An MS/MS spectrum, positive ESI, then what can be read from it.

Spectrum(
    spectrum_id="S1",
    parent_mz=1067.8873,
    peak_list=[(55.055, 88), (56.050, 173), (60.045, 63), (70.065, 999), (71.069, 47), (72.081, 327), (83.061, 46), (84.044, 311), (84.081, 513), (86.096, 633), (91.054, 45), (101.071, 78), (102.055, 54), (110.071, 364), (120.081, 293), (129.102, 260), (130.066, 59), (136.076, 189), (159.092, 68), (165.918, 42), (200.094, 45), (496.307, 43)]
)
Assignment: By mass alone: 159.092 C10H11N2+, 110.071 C5H8N3+, 102.055 C4H8NO2+, 101.071 C4H9N2O+, 86.096 C5H12N+, 84.081 C5H10N+, 84.044 C4H6NO+, 72.081 C4H10N+, 70.065 C4H8N+, 60.045 C2H6NO+, 56.050 C3H6N+, 55.055 C4H7+. Possible markers: 110.071 (histidine immonium), 86.096 (leucine or isoleucine immonium), 84.081 (lysine or pipecolate immonium). Formula: undetermined. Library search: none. RT 306 s.

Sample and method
Organism: Mus musculus
MS platform: Q Exactive
Extract: 70% methanol
Material: feces
Genotype: Baat knockout
Dataset: BAAT knockout mouse metabolome
Repository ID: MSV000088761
